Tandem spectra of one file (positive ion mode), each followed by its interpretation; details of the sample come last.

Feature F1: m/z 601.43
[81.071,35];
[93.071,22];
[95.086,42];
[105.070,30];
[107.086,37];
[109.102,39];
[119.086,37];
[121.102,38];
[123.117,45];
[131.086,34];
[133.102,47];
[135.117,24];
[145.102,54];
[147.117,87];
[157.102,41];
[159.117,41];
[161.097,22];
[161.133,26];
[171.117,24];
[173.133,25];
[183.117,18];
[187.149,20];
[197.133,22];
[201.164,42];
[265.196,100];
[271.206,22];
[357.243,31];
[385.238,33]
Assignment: Low-mass fragments fit 147.117 C11H15+, 145.102 C11H13+, 133.102 C10H13+, 123.117 C9H15+, 95.086 C7H11+. Retention 449 s.

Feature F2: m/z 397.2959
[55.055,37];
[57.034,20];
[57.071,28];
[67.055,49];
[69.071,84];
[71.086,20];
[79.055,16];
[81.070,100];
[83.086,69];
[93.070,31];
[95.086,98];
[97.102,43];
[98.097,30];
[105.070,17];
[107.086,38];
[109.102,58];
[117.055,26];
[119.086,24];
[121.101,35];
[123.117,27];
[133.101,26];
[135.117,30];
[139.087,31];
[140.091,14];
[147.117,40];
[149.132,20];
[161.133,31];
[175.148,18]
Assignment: Low-mass fragments fit 109.102 C8H13+, 95.086 C7H11+, 83.086 C6H11+, 81.070 C6H9+, 69.071 C5H9+. Retention 450 s.

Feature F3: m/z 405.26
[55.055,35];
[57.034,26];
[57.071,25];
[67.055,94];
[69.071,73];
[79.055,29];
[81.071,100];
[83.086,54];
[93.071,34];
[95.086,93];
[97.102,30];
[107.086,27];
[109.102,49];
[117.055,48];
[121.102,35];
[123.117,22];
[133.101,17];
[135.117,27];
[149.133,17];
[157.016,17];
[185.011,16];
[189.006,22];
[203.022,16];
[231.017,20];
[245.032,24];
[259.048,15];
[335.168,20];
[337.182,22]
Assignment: Low-mass fragments fit 95.086 C7H11+, 83.086 C6H11+, 81.071 C6H9+, 69.071 C5H9+, 67.055 C5H7+. Retention 450 s.

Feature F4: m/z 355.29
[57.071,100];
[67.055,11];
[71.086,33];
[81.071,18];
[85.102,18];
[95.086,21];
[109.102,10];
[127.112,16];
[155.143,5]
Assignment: Low-mass fragments fit 127.112 C8H15O+, 109.102 C8H13+, 95.086 C7H11+, 85.102 C6H13+, 81.071 C6H9+. Retention 451 s.

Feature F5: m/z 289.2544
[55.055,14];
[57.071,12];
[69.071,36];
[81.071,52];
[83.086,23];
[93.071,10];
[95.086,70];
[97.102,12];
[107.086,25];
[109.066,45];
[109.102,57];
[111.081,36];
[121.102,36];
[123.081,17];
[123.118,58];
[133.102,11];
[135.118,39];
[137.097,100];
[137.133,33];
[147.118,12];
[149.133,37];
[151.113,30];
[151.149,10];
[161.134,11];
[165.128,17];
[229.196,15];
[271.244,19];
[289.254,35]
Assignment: Low-mass fragments fit 149.133 C11H17+, 137.133 C10H17+, 137.097 C9H13O+, 135.118 C10H15+, 123.118 C9H15+. Retention 452 s.

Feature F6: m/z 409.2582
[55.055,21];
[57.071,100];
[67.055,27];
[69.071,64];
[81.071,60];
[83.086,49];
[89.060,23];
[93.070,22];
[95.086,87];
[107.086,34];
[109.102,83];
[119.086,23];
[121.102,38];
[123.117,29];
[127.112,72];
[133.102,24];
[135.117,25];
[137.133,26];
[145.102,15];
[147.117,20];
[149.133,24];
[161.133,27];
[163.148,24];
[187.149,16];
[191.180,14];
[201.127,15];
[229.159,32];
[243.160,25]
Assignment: Low-mass fragments fit 127.112 C8H15O+, 109.102 C8H13+, 95.086 C7H11+, 81.071 C6H9+, 69.071 C5H9+. Retention 454 s.

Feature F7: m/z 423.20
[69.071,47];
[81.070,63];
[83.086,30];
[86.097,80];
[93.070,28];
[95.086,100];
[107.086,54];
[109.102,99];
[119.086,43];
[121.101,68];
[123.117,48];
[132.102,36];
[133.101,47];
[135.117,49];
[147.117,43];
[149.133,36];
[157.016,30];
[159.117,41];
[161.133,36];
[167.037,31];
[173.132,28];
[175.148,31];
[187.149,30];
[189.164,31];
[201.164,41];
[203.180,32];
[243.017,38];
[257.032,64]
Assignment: Low-mass fragments fit 109.102 C8H13+, 107.086 C8H11+, 95.086 C7H11+, 86.097 C5H12N+, 81.070 C6H9+. Retention 456 s.

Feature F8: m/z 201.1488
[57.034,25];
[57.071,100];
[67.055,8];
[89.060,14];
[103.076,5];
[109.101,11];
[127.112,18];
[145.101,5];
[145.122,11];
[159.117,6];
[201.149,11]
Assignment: Low-mass fragments fit 127.112 C8H15O+, 109.101 C8H13+, 89.060 C4H9O2+, 57.071 C4H9+, 57.034 C3H5O+. Retention 456 s.

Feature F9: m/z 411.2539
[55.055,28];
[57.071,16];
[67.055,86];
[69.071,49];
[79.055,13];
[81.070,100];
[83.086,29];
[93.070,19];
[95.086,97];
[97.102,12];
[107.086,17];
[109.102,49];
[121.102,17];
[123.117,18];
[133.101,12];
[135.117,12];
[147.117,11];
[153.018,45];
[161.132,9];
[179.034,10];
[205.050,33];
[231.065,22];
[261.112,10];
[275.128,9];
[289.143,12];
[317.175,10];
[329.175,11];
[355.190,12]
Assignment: Low-mass fragments fit 109.102 C8H13+, 95.086 C7H11+, 81.070 C6H9+, 69.071 C5H9+, 67.055 C5H7+. Retention 456 s.

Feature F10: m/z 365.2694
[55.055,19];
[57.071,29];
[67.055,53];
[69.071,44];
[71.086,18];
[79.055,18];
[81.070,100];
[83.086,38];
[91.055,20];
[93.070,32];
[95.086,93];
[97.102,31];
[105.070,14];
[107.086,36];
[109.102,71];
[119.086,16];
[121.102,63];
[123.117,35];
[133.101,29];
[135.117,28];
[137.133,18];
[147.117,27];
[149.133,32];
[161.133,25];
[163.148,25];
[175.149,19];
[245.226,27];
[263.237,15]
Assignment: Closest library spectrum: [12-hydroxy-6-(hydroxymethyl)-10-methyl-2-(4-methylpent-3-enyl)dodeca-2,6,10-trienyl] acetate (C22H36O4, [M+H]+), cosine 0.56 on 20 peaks; too weak to name it. Low-mass fragments fit 109.102 C8H13+, 95.086 C7H11+, 81.070 C6H9+, 69.071 C5H9+, 67.055 C5H7+. Retention 458 s.

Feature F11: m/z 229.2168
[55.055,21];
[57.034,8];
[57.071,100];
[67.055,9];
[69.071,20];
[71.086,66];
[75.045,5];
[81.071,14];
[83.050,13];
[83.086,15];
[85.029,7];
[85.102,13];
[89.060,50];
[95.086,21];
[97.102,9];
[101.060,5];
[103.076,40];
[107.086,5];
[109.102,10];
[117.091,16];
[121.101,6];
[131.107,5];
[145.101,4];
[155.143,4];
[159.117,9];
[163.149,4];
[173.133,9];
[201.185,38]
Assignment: Low-mass fragments fit 103.076 C5H11O2+, 89.060 C4H9O2+, 71.086 C5H11+, 69.071 C5H9+, 55.055 C4H7+. Retention 459 s.

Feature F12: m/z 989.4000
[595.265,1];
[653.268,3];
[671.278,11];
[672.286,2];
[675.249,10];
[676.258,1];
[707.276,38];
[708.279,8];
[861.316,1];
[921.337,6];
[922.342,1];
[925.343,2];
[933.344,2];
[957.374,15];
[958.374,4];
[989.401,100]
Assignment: Not annotated. Retention 462 s.

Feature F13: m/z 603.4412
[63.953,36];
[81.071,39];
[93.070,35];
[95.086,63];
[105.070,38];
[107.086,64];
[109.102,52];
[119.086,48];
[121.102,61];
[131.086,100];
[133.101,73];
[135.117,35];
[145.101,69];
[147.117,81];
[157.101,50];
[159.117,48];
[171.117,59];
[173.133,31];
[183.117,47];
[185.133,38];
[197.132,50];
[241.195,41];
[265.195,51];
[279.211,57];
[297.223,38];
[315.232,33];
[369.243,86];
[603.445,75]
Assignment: Low-mass fragments fit 147.117 C11H15+, 145.101 C11H13+, 133.101 C10H13+, 131.086 C10H11+, 107.086 C8H11+. Retention 467 s.

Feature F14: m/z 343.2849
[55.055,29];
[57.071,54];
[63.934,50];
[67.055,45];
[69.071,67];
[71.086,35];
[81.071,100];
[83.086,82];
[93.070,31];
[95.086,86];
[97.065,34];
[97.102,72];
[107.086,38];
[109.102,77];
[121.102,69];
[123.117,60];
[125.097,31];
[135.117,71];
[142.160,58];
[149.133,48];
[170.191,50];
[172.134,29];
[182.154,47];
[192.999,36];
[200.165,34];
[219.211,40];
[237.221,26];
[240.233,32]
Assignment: Low-mass fragments fit 109.102 C8H13+, 97.102 C7H13+, 95.086 C7H11+, 83.086 C6H11+, 81.071 C6H9+. Retention 468 s.

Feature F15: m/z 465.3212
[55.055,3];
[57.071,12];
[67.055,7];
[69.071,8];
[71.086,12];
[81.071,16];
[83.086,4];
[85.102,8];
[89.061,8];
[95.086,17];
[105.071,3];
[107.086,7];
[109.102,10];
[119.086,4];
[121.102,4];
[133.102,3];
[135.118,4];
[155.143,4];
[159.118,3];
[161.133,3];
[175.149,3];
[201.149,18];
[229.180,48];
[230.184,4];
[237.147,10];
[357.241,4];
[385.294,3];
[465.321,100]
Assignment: Low-mass fragments fit 109.102 C8H13+, 95.086 C7H11+, 89.061 C4H9O2+, 85.102 C6H13+, 81.071 C6H9+. Retention 468 s.

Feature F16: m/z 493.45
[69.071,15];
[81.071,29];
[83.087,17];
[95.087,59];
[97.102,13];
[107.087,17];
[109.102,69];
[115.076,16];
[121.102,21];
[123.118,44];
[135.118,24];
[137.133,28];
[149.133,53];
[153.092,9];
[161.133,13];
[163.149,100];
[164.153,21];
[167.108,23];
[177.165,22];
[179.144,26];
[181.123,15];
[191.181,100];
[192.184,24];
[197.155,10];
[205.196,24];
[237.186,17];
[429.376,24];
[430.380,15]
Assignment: Low-mass fragments fit 167.108 C10H15O2+, 149.133 C11H17+, 137.133 C10H17+, 135.118 C10H15+, 115.076 C6H11O2+. Retention 470 s.

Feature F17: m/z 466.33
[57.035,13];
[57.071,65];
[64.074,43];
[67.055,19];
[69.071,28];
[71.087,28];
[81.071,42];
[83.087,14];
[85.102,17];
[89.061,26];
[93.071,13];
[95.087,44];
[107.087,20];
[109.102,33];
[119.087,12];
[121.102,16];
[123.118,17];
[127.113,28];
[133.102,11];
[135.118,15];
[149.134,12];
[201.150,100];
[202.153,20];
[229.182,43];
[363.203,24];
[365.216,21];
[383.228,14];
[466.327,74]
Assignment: No confident match or formula. Retention 470 s.

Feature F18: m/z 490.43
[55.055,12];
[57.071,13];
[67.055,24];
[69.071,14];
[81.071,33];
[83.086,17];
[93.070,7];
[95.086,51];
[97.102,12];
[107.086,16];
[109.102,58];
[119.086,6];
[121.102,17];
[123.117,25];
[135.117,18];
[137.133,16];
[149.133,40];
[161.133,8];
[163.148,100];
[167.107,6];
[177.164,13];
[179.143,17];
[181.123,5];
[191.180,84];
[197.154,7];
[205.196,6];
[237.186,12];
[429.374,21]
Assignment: Low-mass fragments fit 163.148 C12H19+, 149.133 C11H17+, 109.102 C8H13+, 95.086 C7H11+, 81.071 C6H9+. Retention 471 s.

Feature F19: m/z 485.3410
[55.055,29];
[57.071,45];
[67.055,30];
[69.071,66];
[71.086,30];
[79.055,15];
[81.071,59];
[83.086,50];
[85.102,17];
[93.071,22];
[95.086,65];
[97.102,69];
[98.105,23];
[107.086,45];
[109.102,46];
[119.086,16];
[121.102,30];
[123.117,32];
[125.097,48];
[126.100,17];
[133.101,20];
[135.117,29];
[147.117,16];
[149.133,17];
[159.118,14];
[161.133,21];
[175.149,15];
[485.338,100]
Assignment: Low-mass fragments fit 97.102 C7H13+, 95.086 C7H11+, 83.086 C6H11+, 81.071 C6H9+, 69.071 C5H9+. Retention 471 s.

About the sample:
Sample origin: Euphorbiaceae
MS platform: Q-Exactive Plus
Preparation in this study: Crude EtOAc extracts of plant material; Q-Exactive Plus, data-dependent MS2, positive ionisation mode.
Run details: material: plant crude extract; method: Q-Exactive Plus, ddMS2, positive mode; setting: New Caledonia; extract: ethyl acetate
Title: New Caledonian Euphorbiaceae part1
Repository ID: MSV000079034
